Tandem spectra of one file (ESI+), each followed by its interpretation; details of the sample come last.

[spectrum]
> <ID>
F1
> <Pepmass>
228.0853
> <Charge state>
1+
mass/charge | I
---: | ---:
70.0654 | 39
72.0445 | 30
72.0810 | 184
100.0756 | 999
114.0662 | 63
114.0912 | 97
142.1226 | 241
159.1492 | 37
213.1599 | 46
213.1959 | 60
Small ions: 114.0912 C6H12NO+, 100.0756 C5H10NO+, 72.0810 C4H10N+. No confident formula. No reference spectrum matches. RT = 0.3 min

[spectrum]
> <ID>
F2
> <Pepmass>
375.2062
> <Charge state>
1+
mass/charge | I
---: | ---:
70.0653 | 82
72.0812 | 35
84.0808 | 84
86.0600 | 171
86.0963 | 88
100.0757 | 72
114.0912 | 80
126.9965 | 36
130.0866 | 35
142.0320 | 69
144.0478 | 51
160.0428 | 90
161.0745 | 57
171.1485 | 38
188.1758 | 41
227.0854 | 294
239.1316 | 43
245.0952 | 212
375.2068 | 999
Tentative formulas, best first: C24H27N2O2+ 0.84. The first would be C24H26N2O2 as [M+H]+. If C24H27N2O2+: fragment formulas: 245.0952 C18H13O+, 227.0854 C18H11+, 171.1485 C9H19N2O+, 130.0866 C6H12NO2+, 114.0912 C6H12NO+, 100.0757 C5H10NO+, 86.0963 C5H12N+, 86.0600 C4H8NO+, 84.0808 C5H10N+, 72.0812 C4H10N+, 70.0653 C4H8N+. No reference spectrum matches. RT = 0.5 min

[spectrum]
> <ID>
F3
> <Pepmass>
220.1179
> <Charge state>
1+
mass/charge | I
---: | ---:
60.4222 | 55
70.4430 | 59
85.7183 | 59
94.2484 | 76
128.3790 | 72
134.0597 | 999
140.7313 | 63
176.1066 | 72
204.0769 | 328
[M+H]+ of C9H17NO5, probably pantothenic acid, CC(C)(CO)C(O)C(=O)NCCC(=O)O. This scan alone may not settle the call. (p = 0.80). RT = 0.7 min.
Annotated peaks: 134.0597 C8H8NO+ (CH10O4 lost)
Ranked candidates for C9H17NO5 [M+H]+: pantothenic acid, CC(C)(CO)C(O)C(=O)NCCC(=O)O 0.80; something else 0.20

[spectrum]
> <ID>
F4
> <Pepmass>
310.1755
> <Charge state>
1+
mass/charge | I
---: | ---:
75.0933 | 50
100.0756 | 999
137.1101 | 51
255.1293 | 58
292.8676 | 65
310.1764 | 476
C15H24N3O4+; most likely C15H23N3O4 as [M+H]+. No structure assigned. (p = 0.77). RT = 2.2 min.
Annotated peaks: 310.1764 C15H24N3O4+ (precursor); 100.0756 C5H10NO+

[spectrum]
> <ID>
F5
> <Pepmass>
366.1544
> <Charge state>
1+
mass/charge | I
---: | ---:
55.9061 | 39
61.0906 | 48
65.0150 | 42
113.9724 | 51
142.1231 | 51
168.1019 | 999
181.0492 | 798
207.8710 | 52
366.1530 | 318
Tentative composition C18H24NO7+. (p = 0.77). RT = 2.6 min.
Annotated peaks: 366.1530 C18H24NO7+ (precursor); 181.0492 C9H9O4+ (C9H15NO3 lost); 168.1019 C9H14NO2+ (C9H10O5 lost); 142.1231 C8H16NO+

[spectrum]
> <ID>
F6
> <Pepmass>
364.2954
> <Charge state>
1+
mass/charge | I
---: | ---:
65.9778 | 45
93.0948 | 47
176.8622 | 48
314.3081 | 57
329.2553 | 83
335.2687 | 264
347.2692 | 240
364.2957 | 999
Tentative composition C21H38N3O2+. This scan alone may not settle the call. (p = 0.75). RT = 3.9 min.
Annotated peaks: 364.2957 C21H38N3O2+ (precursor); 347.2692 C21H35N2O2+ (NH3 lost); 335.2687 C20H35N2O2+ (CH3N lost)

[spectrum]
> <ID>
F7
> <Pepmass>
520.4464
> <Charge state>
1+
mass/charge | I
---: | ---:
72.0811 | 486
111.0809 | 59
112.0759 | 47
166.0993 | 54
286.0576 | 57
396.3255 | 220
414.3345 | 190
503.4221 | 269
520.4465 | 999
C31H58N3O3+; most likely C31H57N3O3 as [M+H]+. No structure assigned. RT = 4.1 min

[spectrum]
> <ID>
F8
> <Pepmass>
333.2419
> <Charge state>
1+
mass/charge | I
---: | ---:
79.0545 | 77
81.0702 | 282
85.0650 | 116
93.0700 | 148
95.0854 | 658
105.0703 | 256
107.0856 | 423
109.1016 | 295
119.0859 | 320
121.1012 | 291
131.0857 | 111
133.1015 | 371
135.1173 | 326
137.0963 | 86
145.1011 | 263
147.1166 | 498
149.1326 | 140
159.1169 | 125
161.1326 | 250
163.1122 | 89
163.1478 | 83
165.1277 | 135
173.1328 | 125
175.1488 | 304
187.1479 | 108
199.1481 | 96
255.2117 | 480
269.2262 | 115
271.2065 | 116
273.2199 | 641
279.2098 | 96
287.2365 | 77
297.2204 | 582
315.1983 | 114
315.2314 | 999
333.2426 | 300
C21H33O3+; most likely C21H32O3 as [M+H]+. No structure assigned. (p = 0.86). RT = 4.8 min.
Annotated peaks: 333.2426 C21H33O3+ (precursor); 315.2314 C21H31O2+ (H2O lost); 297.2204 C21H29O+ (2 H2O lost); 287.2365 C20H31O+ (CH2O2 lost); 279.2098 C21H27+ (3 H2O lost); 269.2262 C20H29+ (CH2O2 + H2O lost); 199.1481 C15H19+ (C6H14O3 lost); 187.1479 C14H19+ (C7H14O3 lost); 175.1488 C13H19+ (C8H14O3 lost); 173.1328 C13H17+ (C8H16O3 lost); 165.1277 C11H17O+ (C10H16O2 lost); 163.1478 C12H19+ (C9H14O3 lost); 163.1122 C11H15O+ (C10H18O2 lost); 161.1326 C12H17+ (C9H16O3 lost); 159.1169 C12H15+ (C9H18O3 lost); 149.1326 C11H17+ (C10H16O3 lost); 147.1166 C11H15+ (C10H18O3 lost); 145.1011 C11H13+ (C10H20O3 lost); 137.0963 C9H13O+ (C12H20O2 lost); 135.1173 C10H15+ (C11H18O3 lost); 133.1015 C10H13+; 131.0857 C10H11+; 121.1012 C9H13+; 119.0859 C9H11+; 109.1016 C8H13+; 107.0856 C8H11+; 105.0703 C8H9+; 95.0854 C7H11+; 93.0700 C7H9+; 85.0650 C5H9O+; 81.0702 C6H9+; 79.0545 C6H7+
Ranked candidates for C21H32O3 [M+H]+: Alfaxalone, CC(=O)C1CCC2C3CCC4CC(O)CCC4(C)C3C(=O)CC12C 0.24; CC(=O)C1CCC2C3CCC4CCC(O)CC4(C)C3C(=O)CC12C 0.06; CC(=O)C1CCC2C3CCC4CCCC(O)C4(C)C3C(=O)CC12C 0.05; CC(=O)C1CCC2C3CCC4CC(O)C(=O)CC4(C)C3CCC12C 0.05; CC(=O)C1CCC2(C)C(CCC3C4CCC(=O)OC4(C)CCC32)C1 (in silico) 0.03; something else 0.57

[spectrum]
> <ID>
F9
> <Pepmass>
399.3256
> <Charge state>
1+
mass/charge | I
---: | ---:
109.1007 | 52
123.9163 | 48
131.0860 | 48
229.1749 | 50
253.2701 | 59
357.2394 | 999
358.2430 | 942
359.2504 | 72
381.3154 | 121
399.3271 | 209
Precursor loses H2O to 381.3154. Small ions: 109.1007 C8H13+. No confident formula. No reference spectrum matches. RT = 5.3 min

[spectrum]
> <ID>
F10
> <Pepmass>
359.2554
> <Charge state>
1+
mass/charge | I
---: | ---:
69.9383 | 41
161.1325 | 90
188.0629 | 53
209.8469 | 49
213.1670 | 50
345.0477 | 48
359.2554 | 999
[M+Na]+ of C21H36O3; best candidate, uncertain: Pregnanetriol, CC(O)C1(O)CCC2C3CCC4CC(O)CCC4(C)C3CCC21C. RT = 5.6 min

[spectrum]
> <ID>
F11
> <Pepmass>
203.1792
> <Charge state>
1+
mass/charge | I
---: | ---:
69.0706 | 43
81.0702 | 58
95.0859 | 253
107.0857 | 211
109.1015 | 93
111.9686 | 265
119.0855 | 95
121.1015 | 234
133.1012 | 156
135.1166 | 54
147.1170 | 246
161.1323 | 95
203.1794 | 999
The ion is C15H23+. (p = 1.00). RT = 6.7 min.
Annotated peaks: 203.1794 C15H23+ (precursor); 161.1323 C12H17+ (C3H6 lost); 147.1170 C11H15+ (C4H8 lost); 135.1166 C10H15+ (C5H8 lost); 133.1012 C10H13+ (C5H10 lost); 121.1015 C9H13+ (C6H10 lost); 119.0855 C9H11+ (C6H12 lost); 109.1015 C8H13+ (C7H10 lost); 107.0857 C8H11+ (C7H12 lost); 95.0859 C7H11+ (C8H12 lost); 81.0702 C6H9+ (C9H14 lost); 69.0706 C5H9+ (C10H14 lost)

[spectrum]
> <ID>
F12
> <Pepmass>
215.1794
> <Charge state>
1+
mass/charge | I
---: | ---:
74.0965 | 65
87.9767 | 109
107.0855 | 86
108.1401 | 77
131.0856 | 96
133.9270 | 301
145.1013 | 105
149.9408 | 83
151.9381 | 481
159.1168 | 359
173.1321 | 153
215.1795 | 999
Tentative composition C16H23+. Another ion of the same compound would help confirm this. RT = 7.1 min

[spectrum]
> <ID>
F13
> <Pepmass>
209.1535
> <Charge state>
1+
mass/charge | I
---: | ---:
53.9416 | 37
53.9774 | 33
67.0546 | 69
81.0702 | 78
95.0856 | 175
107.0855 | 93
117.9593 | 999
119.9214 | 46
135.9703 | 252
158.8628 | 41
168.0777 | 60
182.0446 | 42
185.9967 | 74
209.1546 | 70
Tentative composition C13H21O2+. Much of the strong signal is not assigned to this ion. RT = 8.2 min

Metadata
Source: Rattus norvegicus
MS platform: Q Exactive
Sample metadata: setting: site MI; extract: 50% MeOH; method: C18 reverse phase, positive mode, Q Exactive; material: cecum
Project: CMI - SEED - Cecum Metabolomics
Keywords: rat, cecum, SEED, CMI
Accession: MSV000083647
